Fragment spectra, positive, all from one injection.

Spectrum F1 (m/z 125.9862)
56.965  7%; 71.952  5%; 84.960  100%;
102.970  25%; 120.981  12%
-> Reads as calcium adduct ion (CaC3H4NO2+). (p = 0.65). tR 4.0 min.

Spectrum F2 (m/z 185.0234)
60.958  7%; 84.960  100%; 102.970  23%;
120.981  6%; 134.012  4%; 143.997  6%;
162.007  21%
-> Reads as calcium adduct ion (CaC5H9N2O3+). (p = 0.93). tR 4.1 min.

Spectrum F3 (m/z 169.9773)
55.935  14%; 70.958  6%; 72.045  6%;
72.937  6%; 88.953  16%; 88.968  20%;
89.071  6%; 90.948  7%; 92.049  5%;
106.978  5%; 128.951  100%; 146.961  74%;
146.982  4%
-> Likely inorganic or metal-containing ion. (p = 0.80). tR 4.1 min.

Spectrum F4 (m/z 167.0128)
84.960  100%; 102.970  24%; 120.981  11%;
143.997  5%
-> Likely inorganic or metal-containing ion. (p = 0.80). tR 4.1 min.

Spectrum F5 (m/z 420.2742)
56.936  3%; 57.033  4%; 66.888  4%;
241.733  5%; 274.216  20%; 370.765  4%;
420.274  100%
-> Peaks explained: 274.216 C18H28NO+, 57.033 C3H5O+. C24H38NO5+; most likely C24H37NO5 as [M+H]+. No structure assigned. (p = 0.70). tR 4.1 min.

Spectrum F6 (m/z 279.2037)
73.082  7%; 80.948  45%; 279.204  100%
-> Tentative composition C14H28N2NaO2+. This ion alone may not settle the call. tR 4.1 min.

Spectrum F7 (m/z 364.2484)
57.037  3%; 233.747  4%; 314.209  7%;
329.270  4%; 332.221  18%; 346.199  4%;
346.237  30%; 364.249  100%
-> Ion formula C21H34NO4+; adduct and structure open. This scan alone may not settle the call. (p = 0.96). tR 4.1 min.
Structure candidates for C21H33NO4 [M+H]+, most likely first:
- Cardiopetalidine, CCN1CC2(C)CCC(O)C34C5CC6CCC(O)(C5C6O)C(O)(CC23)C14 0.11
- COc1cc2c(cc1OCCCO)CCN1CC(CC(C)C)C(O)CC21 0.05
- CCN1CC2(C)CCC(O)C34C1C(CC23)C1(O)CC2(OC)CC4C21CO 0.05
- CCN1CC2(C)CCC(O)C34C5CC6C(O)CC(O)(C(CC23)C14)C5C6O 0.04
- not listed 0.75

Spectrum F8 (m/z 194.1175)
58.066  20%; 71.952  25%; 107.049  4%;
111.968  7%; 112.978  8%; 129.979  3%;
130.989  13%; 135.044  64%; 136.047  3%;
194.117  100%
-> Assigned ions: 135.044 C8H7O2+, 58.066 C3H8N+. C11H16NO2+; most likely C11H16NO2 as [M]+. No structure assigned. (p = 0.81). tR 4.2 min.
Structure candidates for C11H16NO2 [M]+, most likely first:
- (4-carboxyphenyl)methyl-trimethylazanium, C[N+](C)(C)Cc1ccc(C(=O)O)cc1 0.48
- (3-carboxyphenyl)methyl-trimethylazanium, C[N+](C)(C)Cc1cccc(C(=O)O)c1 0.03
- not listed 0.49

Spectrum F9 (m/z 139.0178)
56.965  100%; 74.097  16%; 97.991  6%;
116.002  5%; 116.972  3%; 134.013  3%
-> Likely inorganic or metal-containing ion. (p = 0.80). tR 4.2 min.

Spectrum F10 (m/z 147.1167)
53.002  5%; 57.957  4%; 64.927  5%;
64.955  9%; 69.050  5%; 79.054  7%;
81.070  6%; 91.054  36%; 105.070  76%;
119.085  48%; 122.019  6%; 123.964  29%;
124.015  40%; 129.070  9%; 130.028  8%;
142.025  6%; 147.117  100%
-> Tentative composition C11H15+. This scan alone may not settle the call. (p = 0.87). tR 4.3 min.

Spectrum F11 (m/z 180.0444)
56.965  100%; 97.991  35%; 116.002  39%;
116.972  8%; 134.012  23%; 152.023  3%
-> Reads as calcium adduct ion (CaC6H10N3O+). (p = 0.52). tR 4.3 min.

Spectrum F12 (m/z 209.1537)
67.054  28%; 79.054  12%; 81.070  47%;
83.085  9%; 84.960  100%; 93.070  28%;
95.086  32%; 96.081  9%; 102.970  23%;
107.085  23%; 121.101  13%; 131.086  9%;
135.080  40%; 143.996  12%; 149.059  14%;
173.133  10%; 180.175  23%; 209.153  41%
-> Fragments: 135.080 C9H11O+, 107.085 C8H11+, 95.086 C7H11+, 93.070 C7H9+, 81.070 C6H9+, 67.054 C5H7+. Ion formula C13H21O2+; adduct and structure open. (p = 0.99). tR 4.3 min.

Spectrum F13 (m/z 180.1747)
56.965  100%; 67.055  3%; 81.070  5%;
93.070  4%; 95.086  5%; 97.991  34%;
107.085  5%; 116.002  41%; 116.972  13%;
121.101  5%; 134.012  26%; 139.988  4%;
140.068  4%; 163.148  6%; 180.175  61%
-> Ion formula C12H22N+; adduct and structure open. Possibly formed in the source. Some main peaks are unassigned, so the spectrum may be mixed. tR 4.3 min.

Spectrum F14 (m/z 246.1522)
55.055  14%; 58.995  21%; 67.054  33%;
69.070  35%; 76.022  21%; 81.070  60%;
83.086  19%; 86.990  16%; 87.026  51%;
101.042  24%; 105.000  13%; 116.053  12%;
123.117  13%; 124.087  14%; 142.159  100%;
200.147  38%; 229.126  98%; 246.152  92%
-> Fragment formulas: 229.126 C12H21O2S+, 142.159 C9H20N+, 87.026 C4H7S+, 81.070 C6H9+. [M+H]+ of C12H23NO2S, probably 2-octyl-1,3-thiazolidine-4-carboxylic acid, CCCCCCCCC1NC(C(=O)O)CS1. Likely class: Carboxylic acids and derivatives. (p = 0.70). tR 4.4 min.
Structure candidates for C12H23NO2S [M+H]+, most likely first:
- 2-octyl-1,3-thiazolidine-4-carboxylic acid, CCCCCCCCC1NC(C(=O)O)CS1 0.70
- not listed 0.30

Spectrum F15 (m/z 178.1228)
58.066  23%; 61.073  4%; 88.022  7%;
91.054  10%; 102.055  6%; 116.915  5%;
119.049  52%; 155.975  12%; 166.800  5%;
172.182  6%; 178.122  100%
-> C11H16NO+; most likely C11H16NO as [M]+. No structure assigned. This scan alone may not settle the call. (p = 0.82). tR 4.4 min.
Structure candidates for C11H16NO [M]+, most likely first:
- (2-formylphenyl)methyl-trimethylazanium, C[N+](C)(C)Cc1ccccc1C=O 0.31
- trimethyl(phenacyl)azanium, C[N+](C)(C)CC(=O)c1ccccc1 0.12
- (3-formylphenyl)methyl-trimethylazanium, C[N+](C)(C)Cc1cccc(C=O)c1 0.11
- (4-formylphenyl)methyl-trimethylazanium, C[N+](C)(C)Cc1ccc(C=O)cc1 0.09
- not listed 0.37

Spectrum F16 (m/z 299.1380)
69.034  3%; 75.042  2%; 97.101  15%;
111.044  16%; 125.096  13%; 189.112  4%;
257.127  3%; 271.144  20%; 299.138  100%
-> Main product ions: 271.144 C16H19N2O2+, 111.044 C6H7O2+, 97.101 C7H13+. Tentative composition C17H19N2O3+. (p = 0.57). tR 4.4 min.

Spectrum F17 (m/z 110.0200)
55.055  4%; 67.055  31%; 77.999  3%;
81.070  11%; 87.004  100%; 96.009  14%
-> Unassigned. tR 4.4 min.

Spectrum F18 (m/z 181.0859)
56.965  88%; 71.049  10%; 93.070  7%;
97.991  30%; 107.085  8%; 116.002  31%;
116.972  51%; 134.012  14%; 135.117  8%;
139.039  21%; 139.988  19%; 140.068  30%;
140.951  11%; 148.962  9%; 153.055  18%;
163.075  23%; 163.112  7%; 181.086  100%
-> Assigned ions: 163.075 C10H11O2+, 139.039 C7H7O3+. C10H13O3+; most likely C10H12O3 as [M+H]+. No structure assigned. Some main peaks are unassigned, so the spectrum may be mixed. tR 4.4 min.

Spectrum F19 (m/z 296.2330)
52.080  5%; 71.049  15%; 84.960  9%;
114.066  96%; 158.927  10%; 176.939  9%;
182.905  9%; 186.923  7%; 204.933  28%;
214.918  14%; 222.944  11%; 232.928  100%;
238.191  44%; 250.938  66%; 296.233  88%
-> Low-mass fragments fit 114.066 C4H8N3O+, 71.049 C4H7O+. tR 4.5 min.

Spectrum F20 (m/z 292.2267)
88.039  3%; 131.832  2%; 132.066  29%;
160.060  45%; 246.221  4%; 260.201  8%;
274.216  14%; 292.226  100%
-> Ion formula C18H30NO2+; adduct and structure open. This scan alone may not settle the call. tR 4.5 min.

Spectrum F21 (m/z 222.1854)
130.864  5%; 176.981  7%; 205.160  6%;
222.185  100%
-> Tentative composition C14H24NO+. tR 4.6 min.

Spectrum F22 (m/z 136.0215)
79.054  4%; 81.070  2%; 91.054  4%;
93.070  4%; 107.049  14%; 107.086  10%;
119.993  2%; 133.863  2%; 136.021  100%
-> Not annotated. tR 4.6 min.

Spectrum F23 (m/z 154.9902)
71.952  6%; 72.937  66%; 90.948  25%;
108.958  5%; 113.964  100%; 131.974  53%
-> Likely inorganic or metal-containing ion. (p = 0.80). tR 4.6 min.

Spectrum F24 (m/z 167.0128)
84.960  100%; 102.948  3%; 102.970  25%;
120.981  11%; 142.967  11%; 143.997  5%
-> Likely inorganic or metal-containing ion. (p = 0.80). tR 4.6 min.

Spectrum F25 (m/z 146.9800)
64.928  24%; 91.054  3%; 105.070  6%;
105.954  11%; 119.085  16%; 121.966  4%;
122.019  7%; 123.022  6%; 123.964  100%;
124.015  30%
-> Likely inorganic or metal-containing ion. This scan alone may not settle the call. (p = 0.78). tR 4.6 min.

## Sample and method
Organism or sample type: Homo sapiens
Instrument: Q Exactive
Preparation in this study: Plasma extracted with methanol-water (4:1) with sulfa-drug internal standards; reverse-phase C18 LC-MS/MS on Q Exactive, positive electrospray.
Clinical group: sleep deprivation
Sampling clock time: 17:20
Extract: methanol-water (4:1)
Time: Visit2
Material: blood plasma
Method: C18 positive mode Q Exactive
Dataset: ONR Primary - Human-Plasma
Keywords: GNPS, metabolomics, sleep, humans
MassIVE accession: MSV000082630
